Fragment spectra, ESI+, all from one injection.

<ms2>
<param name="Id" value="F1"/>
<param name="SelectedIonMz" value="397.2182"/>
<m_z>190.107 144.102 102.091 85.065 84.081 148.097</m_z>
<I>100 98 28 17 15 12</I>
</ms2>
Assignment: Candidate ion formulas, none certain: C16H33N2O9+ (97% of fragment height). Small ions: 148.097 C6H14NO3+, 144.102 C7H14NO2+, 102.091 C5H12NO+, 85.065 C5H9O+, 84.081 C5H10N+. Eluted at 348 s.

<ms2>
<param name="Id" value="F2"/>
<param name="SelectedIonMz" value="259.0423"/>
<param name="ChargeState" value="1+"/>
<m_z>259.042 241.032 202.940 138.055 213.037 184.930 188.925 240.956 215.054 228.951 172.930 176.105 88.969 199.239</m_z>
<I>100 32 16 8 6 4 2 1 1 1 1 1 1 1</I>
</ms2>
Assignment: C8H12NaO8+; most likely C8H12O8 as [M+Na]+. No structure assigned. (p = 0.76). Eluted at 345 s.
Ranked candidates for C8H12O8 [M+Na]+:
  1,3-dihydroxypentane-1,3,5-tricarboxylic acid, O=C(O)CCC(O)(CC(O)C(=O)O)C(=O)O, p=0.11
  not listed, p=0.89
Peak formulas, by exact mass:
  213.037 C7H10NaO6+ loss of CH2O2
  241.032 C8H10NaO7+ loss of H2O
  259.042 C8H12NaO8+ precursor

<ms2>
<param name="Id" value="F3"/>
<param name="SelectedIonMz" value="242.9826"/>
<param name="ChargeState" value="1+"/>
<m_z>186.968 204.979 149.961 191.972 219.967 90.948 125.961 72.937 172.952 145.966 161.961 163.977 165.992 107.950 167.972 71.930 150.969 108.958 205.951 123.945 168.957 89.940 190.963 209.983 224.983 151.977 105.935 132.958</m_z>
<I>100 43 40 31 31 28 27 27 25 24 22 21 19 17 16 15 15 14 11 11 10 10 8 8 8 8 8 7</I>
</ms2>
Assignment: Likely inorganic or metal-containing ion. (p = 0.80). Eluted at 344 s.

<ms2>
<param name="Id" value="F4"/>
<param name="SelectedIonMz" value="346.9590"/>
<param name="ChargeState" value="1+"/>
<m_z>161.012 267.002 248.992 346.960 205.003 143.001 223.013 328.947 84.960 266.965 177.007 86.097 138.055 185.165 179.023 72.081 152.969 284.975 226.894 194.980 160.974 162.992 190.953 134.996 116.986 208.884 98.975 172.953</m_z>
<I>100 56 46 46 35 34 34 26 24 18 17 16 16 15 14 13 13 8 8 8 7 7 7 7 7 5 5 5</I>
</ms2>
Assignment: Mass differences fit SO3 to 267.002. Small ions: 138.055 C7H8NO2+, 86.097 C5H12N+, 72.081 C4H10N+. Eluted at 339 s.

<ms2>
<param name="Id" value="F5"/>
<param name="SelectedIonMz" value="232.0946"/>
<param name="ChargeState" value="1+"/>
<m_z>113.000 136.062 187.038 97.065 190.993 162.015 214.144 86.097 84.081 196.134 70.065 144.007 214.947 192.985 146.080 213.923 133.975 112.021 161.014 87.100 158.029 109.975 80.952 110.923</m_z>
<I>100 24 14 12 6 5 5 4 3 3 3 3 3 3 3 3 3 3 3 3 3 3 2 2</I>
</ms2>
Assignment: Best ion formula, uncertain: C11H15NNaO3+. Another ion of the same compound would help confirm this. (p = 0.80). Eluted at 345 s.
Peak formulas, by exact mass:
  97.065 C6H9O+ loss of C5H6NNaO2
  162.015 C6H5NNaO3+ loss of C5H10
  187.038 C9H8NaO3+ loss of C2H7N

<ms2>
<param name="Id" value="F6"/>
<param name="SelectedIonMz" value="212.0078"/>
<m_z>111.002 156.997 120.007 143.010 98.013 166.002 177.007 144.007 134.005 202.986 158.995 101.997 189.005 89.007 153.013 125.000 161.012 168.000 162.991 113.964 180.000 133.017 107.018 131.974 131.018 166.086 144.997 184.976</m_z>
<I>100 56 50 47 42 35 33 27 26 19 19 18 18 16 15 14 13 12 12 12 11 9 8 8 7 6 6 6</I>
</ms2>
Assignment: Mass differences fit CH2O2 to 166.002. Eluted at 341 s.

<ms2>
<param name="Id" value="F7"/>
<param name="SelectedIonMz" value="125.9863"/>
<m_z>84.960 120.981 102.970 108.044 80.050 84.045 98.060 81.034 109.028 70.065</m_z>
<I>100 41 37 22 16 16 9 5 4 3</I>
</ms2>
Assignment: Reads as calcium adduct ion (CaC3H4NO2+). (p = 0.65). Eluted at 349 s.

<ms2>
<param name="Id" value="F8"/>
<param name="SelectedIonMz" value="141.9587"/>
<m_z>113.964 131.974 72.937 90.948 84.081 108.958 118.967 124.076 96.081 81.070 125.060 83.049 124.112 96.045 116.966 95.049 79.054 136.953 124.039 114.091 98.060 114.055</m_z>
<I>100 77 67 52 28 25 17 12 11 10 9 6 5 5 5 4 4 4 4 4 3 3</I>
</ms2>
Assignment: Likely inorganic or metal-containing ion. (p = 0.80). Eluted at 338 s.

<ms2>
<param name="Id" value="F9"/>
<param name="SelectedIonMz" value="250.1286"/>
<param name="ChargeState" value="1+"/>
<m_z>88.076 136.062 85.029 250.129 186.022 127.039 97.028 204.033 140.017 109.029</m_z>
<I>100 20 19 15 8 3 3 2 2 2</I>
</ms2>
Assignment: Best ion formula, uncertain: C11H16N5O2+. This scan alone may not settle the call. (p = 0.71). Eluted at 339 s.
Peak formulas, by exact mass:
  85.029 C4H5O2+ loss of C7H11N5
  88.076 C4H10NO+ loss of C7H6N4O
  136.062 C5H6N5+ loss of C6H10O2
  250.129 C11H16N5O2+ precursor

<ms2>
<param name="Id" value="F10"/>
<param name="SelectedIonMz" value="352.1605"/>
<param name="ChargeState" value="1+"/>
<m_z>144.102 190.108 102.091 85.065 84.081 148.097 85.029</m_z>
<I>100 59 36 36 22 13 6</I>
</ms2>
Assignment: Best ion formula, uncertain: C14H26NO9+. Another ion of the same compound would help confirm this. (p = 0.64). Eluted at 353 s.
Peak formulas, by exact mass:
  84.081 C5H10N+
  85.029 C4H5O2+
  85.065 C5H9O+
  102.091 C5H12NO+
  144.102 C7H14NO2+
  148.097 C6H14NO3+
  190.108 C8H16NO4+ loss of C6H10O5

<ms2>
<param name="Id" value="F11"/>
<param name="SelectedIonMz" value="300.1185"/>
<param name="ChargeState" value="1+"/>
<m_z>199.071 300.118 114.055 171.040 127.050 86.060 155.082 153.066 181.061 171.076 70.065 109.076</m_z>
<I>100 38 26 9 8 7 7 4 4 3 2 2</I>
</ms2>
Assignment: C12H18N3O6+; most likely C12H17N3O6 as [M+H]+. No structure assigned. (p = 0.89). Eluted at 343 s.
Peak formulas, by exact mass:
  86.060 C4H8NO+
  114.055 C5H8NO2+ loss of C7H10N2O4
  127.050 C5H7N2O2+ loss of C7H11NO4
  153.066 C7H9N2O2+ loss of C5H9NO4
  155.082 C7H11N2O2+ loss of C5H7NO4
  171.040 C6H7N2O4+ loss of C6H11NO2
  199.071 C8H11N2O4+ loss of C4H7NO2
  300.118 C12H18N3O6+ precursor

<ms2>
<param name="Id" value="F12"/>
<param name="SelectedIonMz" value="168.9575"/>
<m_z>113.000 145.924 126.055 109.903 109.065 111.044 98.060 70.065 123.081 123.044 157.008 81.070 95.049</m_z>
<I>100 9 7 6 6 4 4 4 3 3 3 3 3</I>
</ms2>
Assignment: Likely metal adduct ion. This scan alone may not settle the call. (p = 0.82). Eluted at 346 s.

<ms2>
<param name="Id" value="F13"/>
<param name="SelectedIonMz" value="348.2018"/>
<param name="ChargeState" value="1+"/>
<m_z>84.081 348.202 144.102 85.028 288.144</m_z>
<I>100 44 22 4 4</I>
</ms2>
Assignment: Candidate ion formulas, none certain: C16H30NO7+ (94% of fragment height). Small ions: 144.102 C7H14NO2+, 84.081 C5H10N+. Eluted at 351 s.

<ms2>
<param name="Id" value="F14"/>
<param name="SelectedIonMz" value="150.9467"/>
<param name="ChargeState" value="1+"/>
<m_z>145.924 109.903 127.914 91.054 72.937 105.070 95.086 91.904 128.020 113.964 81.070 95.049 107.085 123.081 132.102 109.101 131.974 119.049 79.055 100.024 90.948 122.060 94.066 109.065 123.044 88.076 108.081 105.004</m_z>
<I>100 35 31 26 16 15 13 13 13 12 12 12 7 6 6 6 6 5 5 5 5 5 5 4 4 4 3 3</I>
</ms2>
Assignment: Unknown. Eluted at 347 s.

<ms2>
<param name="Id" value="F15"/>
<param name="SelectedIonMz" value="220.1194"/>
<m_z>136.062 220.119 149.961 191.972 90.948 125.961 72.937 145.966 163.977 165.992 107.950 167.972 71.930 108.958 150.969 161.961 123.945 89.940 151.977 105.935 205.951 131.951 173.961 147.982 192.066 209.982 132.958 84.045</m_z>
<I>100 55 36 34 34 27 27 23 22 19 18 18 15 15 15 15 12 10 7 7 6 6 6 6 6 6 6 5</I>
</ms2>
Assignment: [M+H]+ of C10H13N5O; probably Zeatin, CC(=CCNc1nc[nH]c2ncnc1-2)CO or a near isomer. Some main peaks are unassigned, so the spectrum may be mixed. Eluted at 342 s.

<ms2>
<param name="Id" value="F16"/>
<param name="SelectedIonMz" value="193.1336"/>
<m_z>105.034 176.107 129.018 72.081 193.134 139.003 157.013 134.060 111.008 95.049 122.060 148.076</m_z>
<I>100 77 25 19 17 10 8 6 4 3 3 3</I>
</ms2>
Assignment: Likely Aminobutyl benzamide, NCCCCNC(=O)c1ccccc1 (C11H16N2O, [M+H]+). (p = 0.75). Eluted at 341 s.
Ranked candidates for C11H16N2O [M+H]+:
  Aminobutyl benzamide, NCCCCNC(=O)c1ccccc1, p=0.75
  not listed, p=0.25
Peak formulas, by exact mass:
  72.081 C4H10N+ (*CCCCN)
  105.034 C7H5O+ benzoyl
  134.060 C8H8NO+ (*CNC(=O)c1ccccc1)
  176.107 C11H14NO+ loss of NH3
  193.134 C11H17N2O+ precursor

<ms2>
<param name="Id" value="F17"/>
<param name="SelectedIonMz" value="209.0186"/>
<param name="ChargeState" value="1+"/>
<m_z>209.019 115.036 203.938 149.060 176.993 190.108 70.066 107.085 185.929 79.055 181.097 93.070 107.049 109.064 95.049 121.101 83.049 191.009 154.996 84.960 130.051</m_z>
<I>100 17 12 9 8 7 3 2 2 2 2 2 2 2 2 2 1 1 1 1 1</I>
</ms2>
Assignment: Mass differences fit CH4O to 176.993. Small ions: 130.051 C5H8NO3+. Eluted at 347 s.

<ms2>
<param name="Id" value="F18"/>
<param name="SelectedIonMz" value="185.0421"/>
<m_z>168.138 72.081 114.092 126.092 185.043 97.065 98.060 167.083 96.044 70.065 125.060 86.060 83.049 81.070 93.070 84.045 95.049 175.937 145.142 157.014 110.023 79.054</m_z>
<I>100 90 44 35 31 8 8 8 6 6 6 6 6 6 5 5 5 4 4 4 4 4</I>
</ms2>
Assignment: Best ion formula, uncertain: C6H10NaO5+. This scan alone may not settle the call. Some main peaks are unassigned, so the spectrum may be mixed. Eluted at 354 s.

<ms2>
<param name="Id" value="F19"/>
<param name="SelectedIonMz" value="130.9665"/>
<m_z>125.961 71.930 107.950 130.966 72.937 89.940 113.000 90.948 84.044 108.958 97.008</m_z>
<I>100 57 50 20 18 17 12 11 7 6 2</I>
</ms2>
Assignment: Likely inorganic or metal-containing ion. (p = 0.80). Eluted at 344 s.

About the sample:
Organism: Solanum lycopersicum
MS platform: Q Exactive
Study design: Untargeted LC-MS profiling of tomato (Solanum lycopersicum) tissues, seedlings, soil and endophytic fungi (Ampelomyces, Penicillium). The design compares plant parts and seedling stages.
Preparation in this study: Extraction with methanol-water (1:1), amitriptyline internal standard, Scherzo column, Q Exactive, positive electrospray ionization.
Sample: method: Scherzo column, positive ESI, Q Exactive; extract: methanol-water (1:1); material: Seedling; time: 1 days post planting
Dataset: Tomato Endophyte Positive Mode
Keywords: Tomato, Endophyte
